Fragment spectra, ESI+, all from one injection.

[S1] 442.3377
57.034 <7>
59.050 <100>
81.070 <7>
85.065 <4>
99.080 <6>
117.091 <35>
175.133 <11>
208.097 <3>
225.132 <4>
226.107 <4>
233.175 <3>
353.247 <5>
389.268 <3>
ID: Likely PPG (7), CC(O)COC(C)COC(C)COC(C)COC(C)COC(C)COC(C)CO (C21H44O8, [M+NH4]+). Class: Organooxygen compounds. (p = 0.82). Observed at 3.7 min.
Possible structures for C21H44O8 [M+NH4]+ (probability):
  PPG (7), CC(O)COC(C)COC(C)COC(C)COC(C)COC(C)COC(C)CO: 82%
  CC(O)COCC(C)OCC(C)OCC(C)OCC(C)OCC(C)OCC(C)O: 3%
  not listed: 15%
Peaks:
  175.133 C9H19O3+
  117.091 C6H13O2+
  99.080 C6H11O+
  81.070 C6H9+
  59.050 C3H7O+
  57.034 C3H5O+

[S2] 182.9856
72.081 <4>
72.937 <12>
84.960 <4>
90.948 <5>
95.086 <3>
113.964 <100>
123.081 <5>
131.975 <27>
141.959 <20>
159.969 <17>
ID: Reads as inorganic or metal-containing ion. (p = 0.80). Observed at 3.7 min.

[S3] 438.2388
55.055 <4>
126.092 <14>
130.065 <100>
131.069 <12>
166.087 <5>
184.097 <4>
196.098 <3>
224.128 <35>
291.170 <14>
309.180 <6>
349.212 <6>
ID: Ion C25H32N3O4+, likely [M+H]+ of C25H31N3O4; structure open. (p = 0.72). Observed at 3.7 min.
Peaks:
  349.212 C19H29N2O4+
  309.180 C16H25N2O4+
  291.170 C16H23N2O3+
  224.128 C12H18NO3+
  184.097 C9H14NO3+
  166.087 C9H12NO2+
  130.065 C9H8N+
  126.092 C7H12NO+

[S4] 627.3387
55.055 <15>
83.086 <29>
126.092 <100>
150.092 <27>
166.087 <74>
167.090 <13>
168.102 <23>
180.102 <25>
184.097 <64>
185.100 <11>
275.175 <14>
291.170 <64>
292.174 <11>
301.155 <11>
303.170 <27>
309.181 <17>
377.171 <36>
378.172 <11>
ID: Ion C33H47N4O8+, likely [M+H]+ of C33H46N4O8; structure open. Class: Tetrapyrroles and derivatives. (p = 0.79). Observed at 3.8 min.
Peaks:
  377.171 C19H25N2O6+
  309.181 C16H25N2O4+
  303.170 C17H23N2O3+
  301.155 C17H21N2O3+
  291.170 C16H23N2O3+
  275.175 C16H23N2O2+
  184.097 C9H14NO3+
  180.102 C10H14NO2+
  168.102 C9H14NO2+
  166.087 C9H12NO2+
  150.092 C9H12NO+
  126.092 C7H12NO+
  83.086 C6H11+
  55.055 C4H7+

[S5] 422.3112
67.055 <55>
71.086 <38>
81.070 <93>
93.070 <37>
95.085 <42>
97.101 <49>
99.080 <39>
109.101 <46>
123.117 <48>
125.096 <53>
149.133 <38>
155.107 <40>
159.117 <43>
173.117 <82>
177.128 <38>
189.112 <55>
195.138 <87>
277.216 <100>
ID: Likely the lipid MG 18:1;O3 (C21H40O7, [M+NH4]+). (p = 0.84). Observed at 3.8 min.
Peaks:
  277.216 C18H29O2+
  195.138 C12H19O2+
  189.112 C9H17O4+
  177.128 C12H17O+
  173.117 C9H17O3+
  159.117 C12H15+
  155.107 C9H15O2+
  149.133 C11H17+
  125.096 C8H13O+
  123.117 C9H15+
  109.101 C8H13+
  99.080 C6H11O+
  97.101 C7H13+
  95.085 C7H11+
  93.070 C7H9+
  81.070 C6H9+
  71.086 C5H11+
  67.055 C5H7+

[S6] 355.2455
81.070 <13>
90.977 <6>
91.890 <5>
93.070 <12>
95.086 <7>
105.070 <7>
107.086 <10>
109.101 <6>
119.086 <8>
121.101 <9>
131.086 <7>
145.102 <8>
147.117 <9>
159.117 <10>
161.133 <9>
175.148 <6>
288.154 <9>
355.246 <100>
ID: By mass alone: 161.133 C12H17+, 159.117 C12H15+, 147.117 C11H15+, 145.102 C11H13+, 131.086 C10H11+, 121.101 C9H13+, 119.086 C9H11+, 109.101 C8H13+, 107.086 C8H11+, 105.070 C8H9+, 95.086 C7H11+, 93.070 C7H9+, 81.070 C6H9+. Observed at 3.8 min.

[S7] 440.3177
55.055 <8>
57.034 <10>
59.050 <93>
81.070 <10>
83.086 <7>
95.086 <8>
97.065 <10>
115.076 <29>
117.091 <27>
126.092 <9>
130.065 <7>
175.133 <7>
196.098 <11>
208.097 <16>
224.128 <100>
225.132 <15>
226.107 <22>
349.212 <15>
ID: By mass alone: 130.065 C9H8N+, 126.092 C7H12NO+, 117.091 C6H13O2+, 115.076 C6H11O2+, 97.065 C6H9O+, 95.086 C7H11+, 83.086 C6H11+, 81.070 C6H9+, 59.050 C3H7O+, 57.034 C3H5O+, 55.055 C4H7+. Candidate ion formulas, none certain: C28H42NO3+ (82% of fragment height). Observed at 3.8 min.

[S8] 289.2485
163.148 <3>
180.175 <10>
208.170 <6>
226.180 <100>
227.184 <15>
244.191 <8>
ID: Ion formula probably C15H33N2O3+. (p = 0.61). Observed at 3.8 min.
Peaks:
  244.191 C13H26NO3+
  226.180 C13H24NO2+
  208.170 C13H22NO+
  180.175 C12H22N+

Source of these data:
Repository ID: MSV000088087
